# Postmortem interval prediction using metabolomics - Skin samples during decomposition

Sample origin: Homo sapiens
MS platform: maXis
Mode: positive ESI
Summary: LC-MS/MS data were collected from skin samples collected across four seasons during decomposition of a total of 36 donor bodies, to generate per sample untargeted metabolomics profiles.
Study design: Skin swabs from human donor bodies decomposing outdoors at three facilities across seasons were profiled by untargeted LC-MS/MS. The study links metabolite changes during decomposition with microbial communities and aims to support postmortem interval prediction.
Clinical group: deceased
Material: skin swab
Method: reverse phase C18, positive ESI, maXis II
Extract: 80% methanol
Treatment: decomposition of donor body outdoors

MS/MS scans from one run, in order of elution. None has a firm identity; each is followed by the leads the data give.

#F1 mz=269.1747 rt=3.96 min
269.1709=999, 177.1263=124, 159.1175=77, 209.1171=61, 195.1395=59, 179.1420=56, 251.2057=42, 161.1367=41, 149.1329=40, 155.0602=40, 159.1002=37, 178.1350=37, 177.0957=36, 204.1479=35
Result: By mass alone: 149.1329 C11H17+. Candidate ion formulas, none certain: C15H25O4+ (46% of fragment height). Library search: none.

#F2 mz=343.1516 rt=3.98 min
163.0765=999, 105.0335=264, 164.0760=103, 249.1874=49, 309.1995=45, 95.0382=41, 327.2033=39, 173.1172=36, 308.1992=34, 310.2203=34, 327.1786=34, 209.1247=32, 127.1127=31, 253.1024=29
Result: Tentatively Di(propylene glycol) dibenzoate, CC(COCC(C)OC(=O)c1ccccc1)OC(=O)c1ccccc1 (C20H22O5, [M+H]+). This scan alone may not settle the call.
Peak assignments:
- 105.0335 = C7H5O+
- 163.0765 = C10H11O2+ (loss of C10H12O3)
Candidates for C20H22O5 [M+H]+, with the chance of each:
- Di(propylene glycol) dibenzoate, CC(COCC(C)OC(=O)c1ccccc1)OC(=O)c1ccccc1, p=59%
- 2-(2-benzoyloxypropoxy)propyl benzoate, CC(COC(=O)c1ccccc1)OCC(C)OC(=O)c1ccccc1, p=4%
- 3-(2-benzoyloxypropoxy)propyl benzoate, CC(COCCCOC(=O)c1ccccc1)OC(=O)c1ccccc1, p=3%
- other, p=34%

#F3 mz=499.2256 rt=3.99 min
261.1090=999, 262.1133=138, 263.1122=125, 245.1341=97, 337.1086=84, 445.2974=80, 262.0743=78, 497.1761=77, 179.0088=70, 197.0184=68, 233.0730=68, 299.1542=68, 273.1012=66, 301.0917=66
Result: Best ion formula, uncertain: C26H36NaO8+. Another ion of the same compound would help confirm this.
Peak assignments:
- 261.1090 = C13H18NaO4+
- 337.1086 = C18H18NaO5+ (loss of C8H18O3)

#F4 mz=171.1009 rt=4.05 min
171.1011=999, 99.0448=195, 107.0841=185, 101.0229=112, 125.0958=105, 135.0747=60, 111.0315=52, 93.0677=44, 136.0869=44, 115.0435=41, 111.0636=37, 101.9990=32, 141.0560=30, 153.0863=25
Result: Likely formula C9H14O3 ([M+H]+, ion C9H15O3+).
Peak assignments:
- 99.0448 = C5H7O2+ (loss of C4H8O)
- 101.0229 = C4H5O3+ (loss of C5H10)
- 107.0841 = C8H11+ (loss of CH2O2 + H2O)
- 125.0958 = C8H13O+ (loss of CH2O2)
- 141.0560 = C7H9O3+ (loss of C2H6)
- 171.1011 = precursor
Candidates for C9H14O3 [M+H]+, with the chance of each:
- 5-methyl-3-(2-oxobutyl)-dihydrofuran-2-one, CCC(=O)CC1CC(C)OC1=O, p=5%
- CC1CC2OC(=O)CC2C1CO, p=4%
- 2-oxo-3-propyloxane-4-carbaldehyde, CCCC1C(=O)OCCC1C=O, p=3%
- other, p=88%

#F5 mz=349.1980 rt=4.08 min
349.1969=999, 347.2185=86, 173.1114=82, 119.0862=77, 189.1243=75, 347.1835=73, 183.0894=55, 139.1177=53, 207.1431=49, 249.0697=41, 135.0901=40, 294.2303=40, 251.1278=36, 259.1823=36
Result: By mass alone: 119.0862 C9H11+. No confident formula. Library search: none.

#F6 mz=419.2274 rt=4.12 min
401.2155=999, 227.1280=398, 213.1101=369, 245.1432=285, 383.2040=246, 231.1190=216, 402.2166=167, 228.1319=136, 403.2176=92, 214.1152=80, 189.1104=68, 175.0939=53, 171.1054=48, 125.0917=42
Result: Best ion formula, uncertain: C20H35O9+.
Peak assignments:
- 189.1104 = C9H17O4+
- 213.1101 = C11H17O4+
- 227.1280 = C12H19O4+ (loss of C8H16O5)
- 383.2040 = C20H31O7+ (loss of 2 H2O)
- 401.2155 = C20H33O8+ (loss of H2O)

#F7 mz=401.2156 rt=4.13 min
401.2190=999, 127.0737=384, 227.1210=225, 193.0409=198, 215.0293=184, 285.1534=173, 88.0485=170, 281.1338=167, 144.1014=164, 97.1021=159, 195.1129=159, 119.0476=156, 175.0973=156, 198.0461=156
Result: Best ion formula, uncertain: C20H33O8+. Another ion of the same compound would help confirm this. Some main peaks are unassigned, so the spectrum may be mixed.

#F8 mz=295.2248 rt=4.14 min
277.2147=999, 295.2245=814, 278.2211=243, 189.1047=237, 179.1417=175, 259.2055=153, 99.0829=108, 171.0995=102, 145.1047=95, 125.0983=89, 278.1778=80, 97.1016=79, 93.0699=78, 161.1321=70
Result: Likely formula C18H30O3 ([M+H]+, ion C18H31O3+).
Peak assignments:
- 93.0699 = C7H9+
- 97.1016 = C7H13+ (loss of C11H18O3)
- 161.1321 = C12H17+ (loss of C6H14O3)
- 179.1417 = C12H19O+ (loss of C6H12O2)
- 259.2055 = C18H27O+ (loss of 2 H2O)
- 277.2147 = C18H29O2+ (loss of H2O)
- 295.2245 = precursor

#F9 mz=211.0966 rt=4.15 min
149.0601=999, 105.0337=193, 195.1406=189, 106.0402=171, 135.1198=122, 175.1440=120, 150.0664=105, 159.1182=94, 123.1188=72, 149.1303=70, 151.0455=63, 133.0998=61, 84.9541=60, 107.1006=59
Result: Best ion formula, uncertain: C11H15O4+.
Peak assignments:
- 105.0337 = C7H5O+ (loss of C4H10O3)
- 133.0998 = C10H13+ (loss of CH2O4)
- 149.0601 = C9H9O2+ (loss of C2H6O2)
Candidates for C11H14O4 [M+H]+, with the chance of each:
- 2-(2-Hydroxyethoxy)ethyl benzoate, O=C(OCCOCCO)c1ccccc1, p=20%
- other, p=80%

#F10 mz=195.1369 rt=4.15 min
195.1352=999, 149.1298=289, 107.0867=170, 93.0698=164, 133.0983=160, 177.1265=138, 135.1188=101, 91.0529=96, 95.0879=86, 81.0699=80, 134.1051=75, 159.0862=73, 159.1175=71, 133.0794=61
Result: Precursor loses H2O to 177.1265, 2 H2O to 159.1175. No confident formula. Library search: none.

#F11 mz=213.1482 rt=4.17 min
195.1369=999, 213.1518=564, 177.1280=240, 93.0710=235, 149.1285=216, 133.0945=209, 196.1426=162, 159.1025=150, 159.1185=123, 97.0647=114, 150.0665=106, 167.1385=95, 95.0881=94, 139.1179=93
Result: Precursor loses H2O to 195.1369, 2 H2O to 177.1280, 3 H2O to 159.1185. Candidate ion formulas, none certain: C12H21O3+ (49% of fragment height). Assuming C12H21O3+: main product ions: 195.1369 C12H19O2+, 177.1280 C12H17O+, 159.1185 C12H15+, 159.1025 C8H15O3+, 97.0647 C6H9O+, 93.0710 C7H9+. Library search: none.

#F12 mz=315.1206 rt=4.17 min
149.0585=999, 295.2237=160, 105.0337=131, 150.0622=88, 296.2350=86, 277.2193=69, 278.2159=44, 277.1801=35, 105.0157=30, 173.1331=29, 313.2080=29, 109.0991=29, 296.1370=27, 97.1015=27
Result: Tentatively Diethylene glycol dibenzoate, O=C(OCCOCCOC(=O)c1ccccc1)c1ccccc1 (C18H18O5, [M+H]+). This scan alone may not settle the call.
Peak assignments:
- 105.0337 = C7H5O+
- 149.0585 = C9H9O2+ (loss of C9H10O3)
Candidates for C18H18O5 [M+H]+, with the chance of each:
- Diethylene glycol dibenzoate, O=C(OCCOCCOC(=O)c1ccccc1)c1ccccc1, p=50%
- other, p=50%

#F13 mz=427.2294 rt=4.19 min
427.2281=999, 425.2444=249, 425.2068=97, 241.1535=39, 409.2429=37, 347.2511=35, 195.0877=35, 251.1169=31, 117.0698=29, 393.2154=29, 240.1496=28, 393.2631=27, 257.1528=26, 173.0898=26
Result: The ion is C20H36NaO8+. Another ion of the same compound would help confirm this.

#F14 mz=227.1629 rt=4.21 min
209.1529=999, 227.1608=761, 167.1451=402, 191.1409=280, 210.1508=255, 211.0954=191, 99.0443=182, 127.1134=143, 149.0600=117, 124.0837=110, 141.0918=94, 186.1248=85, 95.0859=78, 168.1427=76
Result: Precursor loses H2O to 209.1529, 2 H2O to 191.1409. By mass alone: 95.0859 C7H11+. No confident formula. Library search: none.

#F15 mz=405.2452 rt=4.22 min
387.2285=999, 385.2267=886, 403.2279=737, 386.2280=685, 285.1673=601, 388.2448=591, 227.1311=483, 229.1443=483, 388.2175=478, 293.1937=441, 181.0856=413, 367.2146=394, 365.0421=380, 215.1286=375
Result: The ion is C20H37O8+. This scan alone may not settle the call.

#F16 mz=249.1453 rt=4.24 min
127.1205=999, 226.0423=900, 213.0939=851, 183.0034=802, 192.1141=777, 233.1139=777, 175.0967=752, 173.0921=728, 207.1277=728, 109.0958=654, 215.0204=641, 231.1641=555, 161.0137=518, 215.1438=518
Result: Best ion formula, uncertain: C15H21O3+. This scan alone may not settle the call.

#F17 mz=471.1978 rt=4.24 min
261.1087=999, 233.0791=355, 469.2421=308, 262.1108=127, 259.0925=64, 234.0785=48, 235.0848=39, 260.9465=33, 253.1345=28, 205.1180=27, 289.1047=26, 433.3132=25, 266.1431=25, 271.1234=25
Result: Likely formula C24H32O8 ([M+Na]+, ion C24H32NaO8+).
Peak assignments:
- 259.0925 = C13H16NaO4+
- 261.1087 = C13H18NaO4+

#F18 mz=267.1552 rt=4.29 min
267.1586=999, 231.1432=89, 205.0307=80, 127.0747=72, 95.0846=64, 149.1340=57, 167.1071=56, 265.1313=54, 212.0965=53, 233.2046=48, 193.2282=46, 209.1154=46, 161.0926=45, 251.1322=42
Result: Best ion formula, uncertain: C15H23O4+. This scan alone may not settle the call.

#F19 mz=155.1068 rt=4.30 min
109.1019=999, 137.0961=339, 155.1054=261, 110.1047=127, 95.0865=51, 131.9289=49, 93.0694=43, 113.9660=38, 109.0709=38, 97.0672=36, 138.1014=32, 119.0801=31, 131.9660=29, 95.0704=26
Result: Likely formula C9H14O2 ([M+H]+, ion C9H15O2+). This scan alone may not settle the call.
Peak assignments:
- 93.0694 = C7H9+ (loss of C2H6O2)
- 95.0865 = C7H11+ (loss of C2H4O2)
- 109.1019 = C8H13+ (loss of CH2O2)
- 137.0961 = C9H13O+ (loss of H2O)
- 155.1054 = precursor
Candidates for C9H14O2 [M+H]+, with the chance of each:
- 4-methyl-2-propan-2-yl-2,3-dihydropyran-6-one, CC1=CC(=O)OC(C(C)C)C1, p=34%
- 2-nonen-4-olide, CCCCCC1C=CC(=O)O1, p=14%
- 2-butan-2-yl-2,3-dihydropyran-6-one, CCC(C)C1CC=CC(=O)O1, p=3%
- 2-butyl-3-methyl-2H-furan-5-one, CCCCC1OC(=O)C=C1C, p=3%
- 2-(3-methylcyclohexen-1-yl)acetic acid, CC1C=C(CC(=O)O)CCC1, p=3%
- other, p=43%

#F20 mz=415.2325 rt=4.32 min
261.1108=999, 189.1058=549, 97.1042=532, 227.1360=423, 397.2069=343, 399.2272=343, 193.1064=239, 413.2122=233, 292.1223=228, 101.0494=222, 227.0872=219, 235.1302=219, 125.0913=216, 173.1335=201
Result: No confident formula. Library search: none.

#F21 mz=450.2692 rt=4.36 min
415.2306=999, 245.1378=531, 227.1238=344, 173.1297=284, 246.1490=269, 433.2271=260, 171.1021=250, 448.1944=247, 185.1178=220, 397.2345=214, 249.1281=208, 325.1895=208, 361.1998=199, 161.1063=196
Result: Best ion formula, uncertain: C21H40NO9+. This scan alone may not settle the call.
Peak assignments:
- 171.1021 = C9H15O3+
- 185.1178 = C10H17O3+
- 245.1378 = C12H21O5+
- 246.1490 = C15H20NO2+
- 325.1895 = C14H29O8+ (loss of C7H11NO)
- 361.1998 = C21H29O5+ (loss of H11NO4)
- 415.2306 = C21H35O8+ (loss of H2O + NH3)

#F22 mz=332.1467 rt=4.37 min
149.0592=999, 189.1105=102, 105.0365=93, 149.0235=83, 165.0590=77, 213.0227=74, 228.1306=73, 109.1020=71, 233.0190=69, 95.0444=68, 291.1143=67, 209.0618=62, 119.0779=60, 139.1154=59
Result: The ion is C18H22NO5+. This scan alone may not settle the call.
Peak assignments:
- 109.1020 = C8H13+
- 149.0235 = C8H5O3+ (loss of C10H17NO2)
- 149.0592 = C9H9O2+ (loss of C9H13NO3)
- 189.1105 = C9H17O4+ (loss of C9H5NO)

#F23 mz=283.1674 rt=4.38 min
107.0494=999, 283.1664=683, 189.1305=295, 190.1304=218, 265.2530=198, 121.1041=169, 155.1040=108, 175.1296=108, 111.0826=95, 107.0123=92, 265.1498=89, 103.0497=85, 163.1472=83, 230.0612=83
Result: The ion is C19H23O2+. This scan alone may not settle the call.

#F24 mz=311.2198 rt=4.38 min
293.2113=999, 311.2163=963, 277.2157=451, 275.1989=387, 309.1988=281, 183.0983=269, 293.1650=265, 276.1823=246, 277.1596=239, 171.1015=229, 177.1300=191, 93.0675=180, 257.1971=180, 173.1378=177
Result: Precursor loses H2O to 293.2113, H2O + NH3 to 276.1823, 2 H2O to 275.1989. No confident formula. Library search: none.

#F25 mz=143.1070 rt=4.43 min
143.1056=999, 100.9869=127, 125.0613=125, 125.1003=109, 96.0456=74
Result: Best ion formula, uncertain: C8H15O2+.

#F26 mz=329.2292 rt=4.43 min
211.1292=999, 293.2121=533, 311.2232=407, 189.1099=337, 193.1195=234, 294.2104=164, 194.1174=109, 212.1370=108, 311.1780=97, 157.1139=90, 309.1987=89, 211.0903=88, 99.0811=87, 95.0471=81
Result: Best ion formula, uncertain: C18H33O5+. This scan alone may not settle the call. Some main peaks are unassigned, so the spectrum may be mixed.

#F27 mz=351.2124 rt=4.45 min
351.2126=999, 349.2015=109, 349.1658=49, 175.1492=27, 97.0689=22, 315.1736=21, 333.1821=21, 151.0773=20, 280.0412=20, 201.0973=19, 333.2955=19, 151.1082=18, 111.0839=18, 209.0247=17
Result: Best ion formula, uncertain: C20H31O5+. This scan alone may not settle the call.

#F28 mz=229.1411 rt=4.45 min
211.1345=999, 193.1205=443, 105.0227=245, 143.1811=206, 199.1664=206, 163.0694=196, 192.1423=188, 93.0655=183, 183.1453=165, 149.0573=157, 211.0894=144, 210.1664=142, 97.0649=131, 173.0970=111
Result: The ion is C12H21O4+. This scan alone may not settle the call.

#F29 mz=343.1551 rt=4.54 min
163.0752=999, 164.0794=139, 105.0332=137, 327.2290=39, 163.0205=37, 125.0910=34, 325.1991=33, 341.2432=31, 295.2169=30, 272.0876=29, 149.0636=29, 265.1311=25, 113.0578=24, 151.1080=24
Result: Tentatively Di(propylene glycol) dibenzoate, CC(COCC(C)OC(=O)c1ccccc1)OC(=O)c1ccccc1 (C20H22O5, [M+H]+). This scan alone may not settle the call.
Peak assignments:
- 105.0332 = C7H5O+
- 163.0752 = C10H11O2+ (loss of C10H12O3)
Candidates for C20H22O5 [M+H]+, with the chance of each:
- Di(propylene glycol) dibenzoate, CC(COCC(C)OC(=O)c1ccccc1)OC(=O)c1ccccc1, p=59%
- 2-(2-benzoyloxypropoxy)propyl benzoate, CC(COC(=O)c1ccccc1)OCC(C)OC(=O)c1ccccc1, p=7%
- 3-(3-benzoyloxypropoxy)propyl benzoate, O=C(OCCCOCCCOC(=O)c1ccccc1)c1ccccc1, p=6%
- other, p=28%
